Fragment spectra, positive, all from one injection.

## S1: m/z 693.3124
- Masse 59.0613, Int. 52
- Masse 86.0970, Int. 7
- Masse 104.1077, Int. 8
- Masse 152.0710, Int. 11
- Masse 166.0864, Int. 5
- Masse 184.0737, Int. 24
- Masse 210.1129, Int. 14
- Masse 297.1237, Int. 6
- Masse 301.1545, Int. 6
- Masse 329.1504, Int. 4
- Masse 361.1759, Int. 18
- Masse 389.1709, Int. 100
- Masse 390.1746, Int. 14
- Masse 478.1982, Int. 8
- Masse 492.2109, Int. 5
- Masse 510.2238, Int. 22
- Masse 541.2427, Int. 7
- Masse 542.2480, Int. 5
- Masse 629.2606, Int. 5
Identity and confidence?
By mass alone: 104.1077 C5H14NO+, 86.0970 C5H12N+, 59.0613 C2H7N2+. It comes off at 1.9 min.

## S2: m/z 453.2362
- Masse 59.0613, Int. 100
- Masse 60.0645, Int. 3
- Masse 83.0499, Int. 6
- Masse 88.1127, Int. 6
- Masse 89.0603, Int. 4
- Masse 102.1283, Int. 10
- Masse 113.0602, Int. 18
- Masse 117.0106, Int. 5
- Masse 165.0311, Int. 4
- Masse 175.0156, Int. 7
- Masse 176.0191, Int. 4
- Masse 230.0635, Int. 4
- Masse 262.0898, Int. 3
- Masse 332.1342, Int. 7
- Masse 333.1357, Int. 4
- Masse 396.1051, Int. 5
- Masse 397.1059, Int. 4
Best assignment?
By mass alone: 102.1283 C6H16N+, 88.1127 C5H14N+, 59.0613 C2H7N2+. It comes off at 1.9 min.

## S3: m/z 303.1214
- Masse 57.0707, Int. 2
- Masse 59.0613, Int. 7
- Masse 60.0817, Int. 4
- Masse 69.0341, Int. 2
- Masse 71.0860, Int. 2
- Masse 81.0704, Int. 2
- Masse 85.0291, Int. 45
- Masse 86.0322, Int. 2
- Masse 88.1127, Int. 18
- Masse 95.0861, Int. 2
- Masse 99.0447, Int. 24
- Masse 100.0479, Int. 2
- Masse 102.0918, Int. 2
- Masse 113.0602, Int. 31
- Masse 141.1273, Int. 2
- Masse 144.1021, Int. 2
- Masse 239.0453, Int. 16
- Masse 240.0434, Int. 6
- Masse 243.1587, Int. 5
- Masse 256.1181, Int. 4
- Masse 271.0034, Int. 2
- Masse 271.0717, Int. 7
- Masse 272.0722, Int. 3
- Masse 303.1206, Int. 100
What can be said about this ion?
By mass alone: 88.1127 C5H14N+, 85.0291 C4H5O2+, 60.0817 C3H10N+, 59.0613 C2H7N2+. It comes off at 1.9 min.

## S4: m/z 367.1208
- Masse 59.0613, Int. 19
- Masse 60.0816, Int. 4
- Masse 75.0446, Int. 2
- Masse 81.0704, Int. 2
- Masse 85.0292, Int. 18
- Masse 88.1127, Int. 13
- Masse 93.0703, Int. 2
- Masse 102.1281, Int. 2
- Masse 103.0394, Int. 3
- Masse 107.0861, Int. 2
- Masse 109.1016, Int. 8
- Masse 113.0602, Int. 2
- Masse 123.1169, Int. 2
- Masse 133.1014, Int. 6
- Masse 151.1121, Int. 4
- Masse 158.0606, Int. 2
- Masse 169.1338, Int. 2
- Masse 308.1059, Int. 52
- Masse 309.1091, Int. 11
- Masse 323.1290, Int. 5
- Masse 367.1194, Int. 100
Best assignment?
By mass alone: 133.1014 C10H13+, 109.1016 C8H13+, 103.0394 C4H7O3+, 88.1127 C5H14N+, 85.0292 C4H5O2+, 60.0816 C3H10N+, 59.0613 C2H7N2+. It comes off at 1.9 min.

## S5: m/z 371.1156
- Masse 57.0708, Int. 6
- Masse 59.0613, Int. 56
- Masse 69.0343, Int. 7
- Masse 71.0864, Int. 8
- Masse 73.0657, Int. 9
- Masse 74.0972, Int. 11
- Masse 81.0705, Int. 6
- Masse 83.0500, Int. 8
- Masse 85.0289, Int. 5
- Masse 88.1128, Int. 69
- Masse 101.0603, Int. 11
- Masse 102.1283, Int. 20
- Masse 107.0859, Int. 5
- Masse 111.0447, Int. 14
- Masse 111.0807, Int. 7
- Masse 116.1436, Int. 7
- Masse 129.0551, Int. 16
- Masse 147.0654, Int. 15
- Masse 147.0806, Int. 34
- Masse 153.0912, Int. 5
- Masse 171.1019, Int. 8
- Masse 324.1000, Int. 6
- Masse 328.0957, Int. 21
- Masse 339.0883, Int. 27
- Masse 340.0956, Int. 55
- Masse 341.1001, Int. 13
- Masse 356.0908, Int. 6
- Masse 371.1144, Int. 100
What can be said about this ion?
By mass alone: 116.1436 C7H18N+, 107.0859 C8H11+, 102.1283 C6H16N+, 88.1128 C5H14N+, 85.0289 C4H5O2+, 81.0705 C6H9+, 74.0972 C4H12N+, 71.0864 C5H11+, 59.0613 C2H7N2+, 57.0708 C4H9+. It comes off at 1.9 min.

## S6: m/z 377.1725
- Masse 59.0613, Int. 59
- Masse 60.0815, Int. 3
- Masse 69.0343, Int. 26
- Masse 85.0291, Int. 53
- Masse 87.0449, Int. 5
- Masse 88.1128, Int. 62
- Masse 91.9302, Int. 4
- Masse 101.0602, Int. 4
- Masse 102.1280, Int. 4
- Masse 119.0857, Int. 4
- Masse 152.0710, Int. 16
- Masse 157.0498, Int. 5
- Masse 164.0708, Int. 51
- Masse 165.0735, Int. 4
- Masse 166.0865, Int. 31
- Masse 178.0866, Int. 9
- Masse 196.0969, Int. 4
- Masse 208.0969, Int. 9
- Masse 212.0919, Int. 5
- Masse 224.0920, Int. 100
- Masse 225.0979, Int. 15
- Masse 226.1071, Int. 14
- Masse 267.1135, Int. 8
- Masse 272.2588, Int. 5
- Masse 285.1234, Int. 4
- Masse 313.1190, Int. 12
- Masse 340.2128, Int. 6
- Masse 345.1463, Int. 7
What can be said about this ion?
Formula candidates: C19H25N2O6+, score 0.12. By mass alone: 88.1128 C5H14N+, 87.0449 C4H7O2+, 85.0291 C4H5O2+, 59.0613 C2H7N2+. It comes off at 1.9 min.

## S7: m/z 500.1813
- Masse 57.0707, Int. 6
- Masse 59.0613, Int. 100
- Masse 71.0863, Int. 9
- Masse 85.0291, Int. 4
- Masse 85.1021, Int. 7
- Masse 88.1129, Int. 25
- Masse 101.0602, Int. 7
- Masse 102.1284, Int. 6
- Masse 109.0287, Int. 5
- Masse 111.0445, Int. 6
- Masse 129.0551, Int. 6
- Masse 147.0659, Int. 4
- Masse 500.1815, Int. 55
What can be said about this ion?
By mass alone: 102.1284 C6H16N+, 88.1129 C5H14N+, 85.1021 C6H13+, 71.0863 C5H11+, 59.0613 C2H7N2+, 57.0707 C4H9+. It comes off at 1.9 min.

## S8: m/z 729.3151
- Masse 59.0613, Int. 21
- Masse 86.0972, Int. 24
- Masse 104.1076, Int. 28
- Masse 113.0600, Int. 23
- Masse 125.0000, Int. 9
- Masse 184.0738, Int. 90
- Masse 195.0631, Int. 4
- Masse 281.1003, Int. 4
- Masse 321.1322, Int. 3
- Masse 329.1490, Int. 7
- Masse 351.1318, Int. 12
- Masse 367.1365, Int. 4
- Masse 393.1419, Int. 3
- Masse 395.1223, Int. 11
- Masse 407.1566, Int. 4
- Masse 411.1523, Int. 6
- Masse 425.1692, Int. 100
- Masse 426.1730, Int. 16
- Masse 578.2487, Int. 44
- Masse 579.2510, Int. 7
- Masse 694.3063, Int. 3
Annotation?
Formula candidates: C39H45N4O10+, score 0.16. By mass alone: 104.1076 C5H14NO+, 86.0972 C5H12N+, 59.0613 C2H7N2+. It comes off at 1.9 min.

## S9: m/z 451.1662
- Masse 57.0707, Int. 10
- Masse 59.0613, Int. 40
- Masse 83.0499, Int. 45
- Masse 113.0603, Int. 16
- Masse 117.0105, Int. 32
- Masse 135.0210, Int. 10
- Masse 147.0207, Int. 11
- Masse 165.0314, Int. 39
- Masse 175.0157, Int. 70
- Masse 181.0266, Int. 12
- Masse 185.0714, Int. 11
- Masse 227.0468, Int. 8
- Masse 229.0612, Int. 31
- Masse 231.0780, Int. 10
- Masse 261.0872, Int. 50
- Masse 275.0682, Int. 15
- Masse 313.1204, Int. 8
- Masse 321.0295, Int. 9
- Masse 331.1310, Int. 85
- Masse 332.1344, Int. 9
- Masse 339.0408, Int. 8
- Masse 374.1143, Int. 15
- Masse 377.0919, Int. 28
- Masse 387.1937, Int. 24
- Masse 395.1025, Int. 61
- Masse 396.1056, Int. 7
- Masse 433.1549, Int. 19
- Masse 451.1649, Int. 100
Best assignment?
Formula candidates: C21H28N2O7P+, score 0.09. By mass alone: 59.0613 C2H7N2+, 57.0707 C4H9+. It comes off at 1.9 min.

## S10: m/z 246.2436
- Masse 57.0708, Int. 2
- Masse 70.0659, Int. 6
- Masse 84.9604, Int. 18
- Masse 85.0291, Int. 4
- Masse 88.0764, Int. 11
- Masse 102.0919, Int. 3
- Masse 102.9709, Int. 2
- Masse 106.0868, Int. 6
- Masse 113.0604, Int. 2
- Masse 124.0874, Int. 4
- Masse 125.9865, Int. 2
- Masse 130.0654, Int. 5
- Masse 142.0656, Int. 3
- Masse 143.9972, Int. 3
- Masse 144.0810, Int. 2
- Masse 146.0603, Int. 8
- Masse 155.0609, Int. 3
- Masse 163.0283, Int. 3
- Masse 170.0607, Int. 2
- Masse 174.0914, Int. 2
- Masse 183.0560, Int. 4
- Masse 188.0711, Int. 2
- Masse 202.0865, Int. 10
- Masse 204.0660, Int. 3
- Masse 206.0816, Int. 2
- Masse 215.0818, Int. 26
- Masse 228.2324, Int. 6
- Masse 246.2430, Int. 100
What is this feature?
Ion formula C14H32NO2+; adduct and structure open. It comes off at 1.9 min.

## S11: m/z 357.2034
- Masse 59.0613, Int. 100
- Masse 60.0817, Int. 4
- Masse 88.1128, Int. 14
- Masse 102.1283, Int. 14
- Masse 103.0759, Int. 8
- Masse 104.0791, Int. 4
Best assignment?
Tentative composition C22H29O4+. A better scan would help confirm this. Much of the strong signal is not assigned to this ion. It comes off at 1.9 min.

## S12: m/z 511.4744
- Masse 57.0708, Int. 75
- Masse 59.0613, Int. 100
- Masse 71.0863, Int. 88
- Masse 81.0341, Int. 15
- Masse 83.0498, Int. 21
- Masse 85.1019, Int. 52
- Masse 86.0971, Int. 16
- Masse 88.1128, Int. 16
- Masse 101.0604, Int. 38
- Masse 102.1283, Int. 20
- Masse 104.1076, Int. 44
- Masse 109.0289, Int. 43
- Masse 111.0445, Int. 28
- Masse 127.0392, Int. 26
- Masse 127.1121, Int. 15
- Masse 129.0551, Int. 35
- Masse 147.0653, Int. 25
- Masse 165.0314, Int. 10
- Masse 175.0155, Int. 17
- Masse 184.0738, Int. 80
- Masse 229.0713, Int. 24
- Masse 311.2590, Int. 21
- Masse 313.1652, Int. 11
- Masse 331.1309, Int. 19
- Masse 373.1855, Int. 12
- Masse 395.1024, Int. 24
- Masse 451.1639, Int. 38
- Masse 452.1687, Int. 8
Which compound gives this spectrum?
By mass alone: 104.1076 C5H14NO+, 102.1283 C6H16N+, 88.1128 C5H14N+, 86.0971 C5H12N+, 85.1019 C6H13+, 71.0863 C5H11+, 59.0613 C2H7N2+, 57.0708 C4H9+. It comes off at 1.9 min.

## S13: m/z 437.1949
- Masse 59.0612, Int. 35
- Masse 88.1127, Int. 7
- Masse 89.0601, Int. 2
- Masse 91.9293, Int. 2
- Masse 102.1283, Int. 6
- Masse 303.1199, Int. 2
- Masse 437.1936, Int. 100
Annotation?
By mass alone: 102.1283 C6H16N+, 88.1127 C5H14N+, 59.0612 C2H7N2+. It comes off at 1.9 min.

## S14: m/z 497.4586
- Masse 57.0708, Int. 49 C4H9+
- Masse 59.0612, Int. 100
- Masse 71.0863, Int. 56 C5H11+
- Masse 81.0343, Int. 12 C5H5O+
- Masse 83.0499, Int. 10 C5H7O+
- Masse 85.1019, Int. 48 C6H13+
- Masse 88.1128, Int. 32
- Masse 89.0602, Int. 8
- Masse 91.9315, Int. 6
- Masse 95.0861, Int. 7 C7H11+
- Masse 99.1174, Int. 7 C7H15+
- Masse 101.0604, Int. 25 C5H9O2+
- Masse 102.1282, Int. 7
- Masse 109.0289, Int. 17 C6H5O2+
- Masse 111.0446, Int. 26 C6H7O2+
- Masse 113.0965, Int. 10 C7H13O+
- Masse 113.1328, Int. 6 C8H17+
- Masse 127.0391, Int. 11 C6H7O3+
- Masse 129.0550, Int. 31 C6H9O3+
- Masse 133.0862, Int. 3
- Masse 147.0656, Int. 25 C6H11O4+
- Masse 229.0708, Int. 15
- Masse 297.2426, Int. 8 C18H33O3+
- Masse 311.2572, Int. 10 C19H35O3+
- Masse 341.1965, Int. 5
- Masse 437.1929, Int. 7
Annotation?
Ion formula C31H61O4+; adduct and structure open. Likely class: Fatty Acyls. A better scan would help confirm this. It comes off at 1.9 min.

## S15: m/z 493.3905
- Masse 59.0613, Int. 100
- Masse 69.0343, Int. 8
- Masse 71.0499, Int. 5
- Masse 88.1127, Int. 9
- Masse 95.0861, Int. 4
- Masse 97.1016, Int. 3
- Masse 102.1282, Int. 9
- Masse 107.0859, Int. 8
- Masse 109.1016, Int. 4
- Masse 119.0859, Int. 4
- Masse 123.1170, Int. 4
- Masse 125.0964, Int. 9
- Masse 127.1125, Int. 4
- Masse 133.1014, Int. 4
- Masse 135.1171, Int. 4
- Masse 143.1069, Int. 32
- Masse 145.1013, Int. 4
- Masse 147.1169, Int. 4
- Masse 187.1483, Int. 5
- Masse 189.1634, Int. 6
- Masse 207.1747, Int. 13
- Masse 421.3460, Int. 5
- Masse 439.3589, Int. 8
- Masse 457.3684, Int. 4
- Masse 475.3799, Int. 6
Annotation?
Tentative composition C30H53O5+. A better scan would help confirm this. Much of the strong signal is not assigned to this ion. It comes off at 1.9 min.

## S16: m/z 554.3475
- Masse 59.0613, Int. 79
- Masse 60.0815, Int. 6 C3H10N+
- Masse 73.0291, Int. 5 C3H5O2+
- Masse 86.0971, Int. 24 C5H12N+
- Masse 88.1127, Int. 10 C5H14N+
- Masse 91.9337, Int. 4
- Masse 102.1283, Int. 5 C6H16N+
- Masse 104.1076, Int. 46 C5H14NO+
- Masse 125.0002, Int. 9 C2H6O4P+
- Masse 184.0737, Int. 100
- Masse 518.3251, Int. 16 C26H49NO7P+
- Masse 536.3362, Int. 27 C26H51NO8P+
- Masse 537.3405, Int. 6
- Masse 554.3457, Int. 7 C26H53NO9P+ (precursor)
Annotation?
A weak lead: PC 18:0;O, C26H52NO9P, [M+H]+. It comes off at 1.9 min.

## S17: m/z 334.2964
- Masse 57.0707, Int. 2 C4H9+
- Masse 59.0612, Int. 20
- Masse 70.0659, Int. 9 C4H8N+
- Masse 81.0706, Int. 2 C6H9+
- Masse 85.0288, Int. 2 C4H5O2+
- Masse 85.0653, Int. 2 C5H9O+
- Masse 88.0762, Int. 6 C4H10NO+
- Masse 91.9315, Int. 2
- Masse 95.0496, Int. 2 C6H7O+
- Masse 95.0860, Int. 4 C7H11+
- Masse 97.0656, Int. 2 C6H9O+
- Masse 99.0447, Int. 5 C5H7O2+
- Masse 102.0918, Int. 2 C5H12NO+
- Masse 109.0654, Int. 2 C7H9O+
- Masse 113.0601, Int. 10 C6H9O2+
- Masse 121.1010, Int. 2 C9H13+
- Masse 123.0807, Int. 2 C8H11O+
- Masse 128.0708, Int. 2 C6H10NO2+
- Masse 132.1023, Int. 6 C6H14NO2+
- Masse 146.1180, Int. 6 C7H16NO2+
- Masse 147.0804, Int. 7
- Masse 228.2327, Int. 15 C14H30NO+
- Masse 229.2360, Int. 2
- Masse 255.1128, Int. 3
- Masse 272.2584, Int. 35 C16H34NO2+
- Masse 273.2623, Int. 5
- Masse 302.1225, Int. 2
- Masse 334.2955, Int. 100 C18H40NO4+ (precursor)
What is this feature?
Tentative composition C18H40NO4+. A better scan would help confirm this. It comes off at 1.9 min.

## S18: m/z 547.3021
- Masse 59.0613, Int. 100 C2H7N2+
- Masse 86.0972, Int. 9 C5H12N+
- Masse 88.1128, Int. 8 C5H14N+
- Masse 91.9309, Int. 5
- Masse 102.1285, Int. 5 C6H16N+
- Masse 104.1076, Int. 18 C5H14NO+
- Masse 132.1386, Int. 3
- Masse 132.9053, Int. 14
- Masse 184.0737, Int. 28
- Masse 547.2997, Int. 5 C29H43N2O8+ (precursor)
Best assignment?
Tentative composition C29H43N2O8+. This ion alone may not settle the call. It comes off at 2.0 min.

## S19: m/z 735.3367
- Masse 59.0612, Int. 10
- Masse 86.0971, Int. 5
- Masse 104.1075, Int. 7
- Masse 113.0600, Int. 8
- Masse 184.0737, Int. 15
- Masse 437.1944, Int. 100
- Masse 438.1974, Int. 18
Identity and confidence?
By mass alone: 104.1075 C5H14NO+, 86.0971 C5H12N+, 59.0612 C2H7N2+. It comes off at 2.0 min.

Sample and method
Source: Homo sapiens
Instrument: Q-Exactive
Preparation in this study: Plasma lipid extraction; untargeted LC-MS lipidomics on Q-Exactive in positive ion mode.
Method: positive mode LC-MS, Q-Exactive
Material: plasma
Clinical group: normal control
Project: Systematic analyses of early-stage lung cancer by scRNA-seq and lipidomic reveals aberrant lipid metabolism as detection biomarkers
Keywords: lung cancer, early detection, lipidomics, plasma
